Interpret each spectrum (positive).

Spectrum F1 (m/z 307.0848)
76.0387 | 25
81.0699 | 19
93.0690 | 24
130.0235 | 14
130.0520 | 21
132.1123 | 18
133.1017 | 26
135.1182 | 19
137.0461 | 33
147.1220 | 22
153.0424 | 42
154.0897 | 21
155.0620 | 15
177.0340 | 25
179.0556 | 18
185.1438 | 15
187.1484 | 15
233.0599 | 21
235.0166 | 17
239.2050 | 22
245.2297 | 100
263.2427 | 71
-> Tentative composition C14H12N4NaO3+. Another ion of the same compound would help confirm this. Much of the strong signal is not assigned to this ion. Observed at 30 s.

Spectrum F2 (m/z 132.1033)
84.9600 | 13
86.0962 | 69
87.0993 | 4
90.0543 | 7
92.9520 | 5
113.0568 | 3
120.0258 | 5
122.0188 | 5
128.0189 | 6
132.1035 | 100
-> Tentatively Leucine, CC(C)CC(N)C(=O)O or a related isomer (C6H13NO2, [M+H]+). Likely class: Carboxylic acids and derivatives. Observed at 51 s.
Structure candidates for C6H13NO2 [M+H]+, most likely first: Leucine, CC(C)CC(N)C(=O)O 0.60; Isoleucine, CCC(C)C(N)C(=O)O 0.06; none of these 0.34
Peak assignments: 86.0962 C5H12N+ (CH2O2 lost); 90.0543 C3H8NO2+ (C3H6 lost); 132.1035 precursor

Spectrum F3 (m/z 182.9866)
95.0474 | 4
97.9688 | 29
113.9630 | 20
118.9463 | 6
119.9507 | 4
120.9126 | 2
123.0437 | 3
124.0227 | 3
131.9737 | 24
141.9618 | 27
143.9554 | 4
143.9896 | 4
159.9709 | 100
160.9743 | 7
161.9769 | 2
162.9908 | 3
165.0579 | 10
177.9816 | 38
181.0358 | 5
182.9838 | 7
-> Likely inorganic or metal-containing ion. Observed at 54 s.

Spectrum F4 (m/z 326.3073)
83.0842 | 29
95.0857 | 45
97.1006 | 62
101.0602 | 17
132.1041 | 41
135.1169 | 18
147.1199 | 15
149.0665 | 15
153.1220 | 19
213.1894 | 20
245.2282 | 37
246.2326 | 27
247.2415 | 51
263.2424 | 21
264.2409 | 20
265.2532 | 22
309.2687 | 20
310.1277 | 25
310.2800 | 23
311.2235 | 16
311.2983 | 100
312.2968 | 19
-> Tentative composition C20H40NO2+. Observed at 26 s.

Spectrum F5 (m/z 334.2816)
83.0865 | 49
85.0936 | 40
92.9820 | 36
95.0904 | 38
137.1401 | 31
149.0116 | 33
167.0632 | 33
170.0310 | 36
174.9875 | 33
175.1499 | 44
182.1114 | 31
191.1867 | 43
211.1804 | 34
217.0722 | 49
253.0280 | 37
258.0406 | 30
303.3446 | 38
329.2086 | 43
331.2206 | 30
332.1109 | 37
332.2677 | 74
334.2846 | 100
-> Fragments with one fitting formula: 83.0865 C6H11+. Observed at 60 s.

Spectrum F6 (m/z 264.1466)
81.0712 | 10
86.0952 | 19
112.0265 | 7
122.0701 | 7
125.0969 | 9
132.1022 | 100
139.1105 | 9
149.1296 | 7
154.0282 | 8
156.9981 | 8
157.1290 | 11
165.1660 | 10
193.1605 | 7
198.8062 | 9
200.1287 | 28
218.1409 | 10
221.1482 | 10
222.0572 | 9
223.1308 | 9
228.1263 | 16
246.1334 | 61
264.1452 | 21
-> Ion formula C11H22NO6+; adduct and structure open. A better scan would help confirm this. Observed at 38 s.
Peak assignments: 81.0712 C6H9+; 86.0952 C5H12N+; 112.0265 CH6NO5+; 125.0969 C8H13O+; 132.1022 C6H14NO2+; 200.1287 C10H18NO3+ (CH2O2 + H2O lost); 218.1409 C10H20NO4+ (CH2O2 lost); 228.1263 C11H18NO4+ (2 H2O lost); 246.1334 C11H20NO5+ (H2O lost); 264.1452 precursor

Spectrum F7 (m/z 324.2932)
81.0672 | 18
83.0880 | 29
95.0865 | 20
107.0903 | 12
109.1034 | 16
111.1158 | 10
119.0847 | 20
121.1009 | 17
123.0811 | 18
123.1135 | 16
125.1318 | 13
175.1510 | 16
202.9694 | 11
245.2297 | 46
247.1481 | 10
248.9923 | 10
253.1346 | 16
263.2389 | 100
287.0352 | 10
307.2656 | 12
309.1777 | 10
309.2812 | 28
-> Tentative composition C20H38NO2+. The call may need more than this one scan. Observed at 67 s.
Peak assignments: 95.0865 C7H11+; 109.1034 C8H13+; 111.1158 C8H15+; 119.0847 C9H11+; 121.1009 C9H13+; 123.0811 C8H11O+; 125.1318 C9H17+; 175.1510 C13H19+; 245.2297 C18H29+ (C2H9NO2 lost); 263.2389 C18H31O+ (C2H7NO lost); 307.2656 C20H35O2+ (NH3 lost)

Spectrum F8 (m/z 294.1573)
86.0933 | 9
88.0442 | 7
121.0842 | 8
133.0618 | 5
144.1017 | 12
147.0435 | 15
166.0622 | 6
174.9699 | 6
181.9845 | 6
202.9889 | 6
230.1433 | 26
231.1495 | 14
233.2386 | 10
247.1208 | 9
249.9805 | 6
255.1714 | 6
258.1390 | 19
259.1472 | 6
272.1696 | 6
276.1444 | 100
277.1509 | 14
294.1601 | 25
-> C12H24NO7+; most likely C12H23NO7 as [M+H]+. No structure assigned. A better scan would help confirm this. Observed at 40 s.
Peak assignments: 144.1017 C7H14NO2+; 147.0435 C9H7O2+; 247.1208 C11H19O6+ (CH5NO lost); 276.1444 C12H22NO6+ (H2O lost); 294.1601 precursor

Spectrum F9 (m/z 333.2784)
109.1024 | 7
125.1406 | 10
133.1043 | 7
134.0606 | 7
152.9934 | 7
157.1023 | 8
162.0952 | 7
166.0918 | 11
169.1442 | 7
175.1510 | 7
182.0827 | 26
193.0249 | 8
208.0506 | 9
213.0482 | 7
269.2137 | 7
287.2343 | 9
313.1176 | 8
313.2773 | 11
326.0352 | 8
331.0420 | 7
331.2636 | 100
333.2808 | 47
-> Tentative composition C22H37O2+. A better scan would help confirm this. Observed at 33 s.

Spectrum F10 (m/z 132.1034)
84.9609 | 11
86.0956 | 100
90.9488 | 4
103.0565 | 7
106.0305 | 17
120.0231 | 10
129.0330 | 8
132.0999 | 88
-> Formula candidates: C6H14NO2+ 0.26. Observed at 82 s.

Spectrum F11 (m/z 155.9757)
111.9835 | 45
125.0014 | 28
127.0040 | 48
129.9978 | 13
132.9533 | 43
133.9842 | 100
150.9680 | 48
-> Likely inorganic or metal-containing ion. A better scan would help confirm this. Observed at 67 s.

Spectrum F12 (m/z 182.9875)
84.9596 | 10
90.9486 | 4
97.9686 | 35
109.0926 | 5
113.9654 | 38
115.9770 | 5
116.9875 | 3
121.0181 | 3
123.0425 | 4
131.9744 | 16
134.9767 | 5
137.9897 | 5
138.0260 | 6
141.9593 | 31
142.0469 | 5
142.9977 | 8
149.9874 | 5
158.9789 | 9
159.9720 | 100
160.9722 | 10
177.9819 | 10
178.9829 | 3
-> Likely inorganic or metal-containing ion. Observed at 87 s.

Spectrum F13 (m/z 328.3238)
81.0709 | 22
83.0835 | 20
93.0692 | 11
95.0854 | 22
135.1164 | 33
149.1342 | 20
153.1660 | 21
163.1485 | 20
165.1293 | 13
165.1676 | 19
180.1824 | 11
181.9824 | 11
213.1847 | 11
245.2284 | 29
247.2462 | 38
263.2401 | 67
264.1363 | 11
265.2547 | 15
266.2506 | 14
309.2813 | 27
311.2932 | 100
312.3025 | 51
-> Tentative composition C20H42NO2+. Observed at 27 s.
Peak assignments: 81.0709 C6H9+; 93.0692 C7H9+; 95.0854 C7H11+; 135.1164 C10H15+; 149.1342 C11H17+; 153.1660 C11H21+; 163.1485 C12H19+; 165.1293 C11H17O+; 213.1847 C13H25O2+; 247.2462 C18H31+ (C2H11NO2 lost); 265.2547 C18H33O+ (C2H9NO lost); 266.2506 C17H32NO+ (C3H10O lost); 311.2932 C20H39O2+ (NH3 lost)

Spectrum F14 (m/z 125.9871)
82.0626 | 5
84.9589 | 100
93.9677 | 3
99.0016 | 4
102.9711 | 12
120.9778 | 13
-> Reads as calcium adduct ion (CaC3H4NO2+). Observed at 46 s.

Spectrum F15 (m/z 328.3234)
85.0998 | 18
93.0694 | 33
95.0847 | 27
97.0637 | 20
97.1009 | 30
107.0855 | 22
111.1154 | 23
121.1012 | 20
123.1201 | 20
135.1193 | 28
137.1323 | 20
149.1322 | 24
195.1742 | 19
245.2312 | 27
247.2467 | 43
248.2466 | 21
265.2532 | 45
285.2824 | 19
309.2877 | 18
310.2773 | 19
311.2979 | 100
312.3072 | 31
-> Tentative composition C20H42NO2+. Observed at 59 s.
Structure candidates for C20H38O2 [M+NH4]+, most likely first: oleyl acetate, CCCCCCCCC=CCCCCCCCCOC(C)=O 0.11; Vaccenyl acetate, CCCCCCC=CCCCCCCCCCCOC(C)=O 0.06; none of these 0.83
Peak assignments: 93.0694 C7H9+; 95.0847 C7H11+; 97.0637 C6H9O+; 97.1009 C7H13+; 107.0855 C8H11+; 121.1012 C9H13+; 135.1193 C10H15+; 137.1323 C10H17+; 149.1322 C11H17+; 265.2532 C18H33O+ (C2H9NO lost); 285.2824 C18H37O2+ (C2H5N lost); 311.2979 C20H39O2+ (NH3 lost)

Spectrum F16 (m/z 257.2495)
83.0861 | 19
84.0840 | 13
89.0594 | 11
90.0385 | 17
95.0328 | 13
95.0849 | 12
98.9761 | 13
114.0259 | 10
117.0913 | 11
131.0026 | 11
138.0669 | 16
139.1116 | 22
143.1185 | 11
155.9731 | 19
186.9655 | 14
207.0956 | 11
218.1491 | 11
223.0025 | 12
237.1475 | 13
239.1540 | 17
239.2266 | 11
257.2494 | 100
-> Tentative composition C16H33O2+. Much of the strong signal is not assigned to this ion. Observed at 80 s.

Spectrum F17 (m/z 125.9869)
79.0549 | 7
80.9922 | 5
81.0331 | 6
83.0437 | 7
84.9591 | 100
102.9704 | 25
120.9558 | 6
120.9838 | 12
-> Reads as calcium adduct ion (CaC3H4NO2+). Observed at 78 s.

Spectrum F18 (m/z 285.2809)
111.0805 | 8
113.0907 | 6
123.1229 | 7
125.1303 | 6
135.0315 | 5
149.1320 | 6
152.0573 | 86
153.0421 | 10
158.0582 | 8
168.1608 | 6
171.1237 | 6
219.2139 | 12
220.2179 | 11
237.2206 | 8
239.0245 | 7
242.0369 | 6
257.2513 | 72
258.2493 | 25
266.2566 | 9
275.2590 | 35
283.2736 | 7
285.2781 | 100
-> Ion formula C18H37O2+; adduct and structure open. Observed at 65 s.

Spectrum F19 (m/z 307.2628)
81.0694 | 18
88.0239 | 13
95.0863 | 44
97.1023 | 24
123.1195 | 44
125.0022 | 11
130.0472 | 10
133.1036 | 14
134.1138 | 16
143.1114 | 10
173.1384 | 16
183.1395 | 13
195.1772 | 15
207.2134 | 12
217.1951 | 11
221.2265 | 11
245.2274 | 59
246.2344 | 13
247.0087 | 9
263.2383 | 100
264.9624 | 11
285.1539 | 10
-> Ion formula C18H36NaO2+; adduct and structure open. Another ion of the same compound would help confirm this. Observed at 65 s.

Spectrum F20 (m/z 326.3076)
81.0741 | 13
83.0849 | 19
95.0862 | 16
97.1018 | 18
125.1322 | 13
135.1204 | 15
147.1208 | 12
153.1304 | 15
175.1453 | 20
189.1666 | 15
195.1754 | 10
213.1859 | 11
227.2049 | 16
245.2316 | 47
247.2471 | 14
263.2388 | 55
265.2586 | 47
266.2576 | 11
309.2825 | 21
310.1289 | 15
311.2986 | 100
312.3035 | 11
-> Ion formula C20H40NO2+; adduct and structure open. A better scan would help confirm this. Much of the strong signal is not assigned to this ion. Observed at 57 s.

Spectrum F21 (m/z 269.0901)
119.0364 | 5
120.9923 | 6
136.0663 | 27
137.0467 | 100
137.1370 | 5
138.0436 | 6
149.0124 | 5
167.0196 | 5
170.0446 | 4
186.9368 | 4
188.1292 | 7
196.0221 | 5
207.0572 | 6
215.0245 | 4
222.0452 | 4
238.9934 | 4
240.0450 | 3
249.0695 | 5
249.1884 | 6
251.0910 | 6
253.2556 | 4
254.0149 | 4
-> [M+H]+ of C10H12N4O5, probably Inosine, O=c1nc[nH]c2c1ncn2C1OC(CO)C(O)C1O. Likely class: Purine nucleosides. A better scan would help confirm this. Observed at 56 s.
Structure candidates for C10H12N4O5 [M+H]+, most likely first: Inosine, O=c1nc[nH]c2c1ncn2C1OC(CO)C(O)C1O 0.85; none of these 0.15
Peak assignments: 137.0467 C5H5N4O+ from *n1cnc2c(=O)nc[nH]c21; 167.0196 C5H3N4O3+

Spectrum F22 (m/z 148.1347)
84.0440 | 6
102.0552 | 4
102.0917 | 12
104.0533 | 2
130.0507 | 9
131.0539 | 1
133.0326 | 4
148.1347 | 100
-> Tentative composition C7H18NO2+. A better scan would help confirm this. Observed at 19 s.

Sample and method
Source: Mus musculus
Mass spectrometer: maXis
Preparation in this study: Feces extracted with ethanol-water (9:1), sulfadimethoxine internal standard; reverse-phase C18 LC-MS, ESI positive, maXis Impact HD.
Sample: treatment: high-fat diet; strain: C57Bl/6; material: feces; antibiotics: none; extract: ethanol-water (9:1); genotype: Cd8a knockout; health: obese, CD8KO; time: 6 months; method: reverse phase C18, ESI positive, maXis Impact HD
Project: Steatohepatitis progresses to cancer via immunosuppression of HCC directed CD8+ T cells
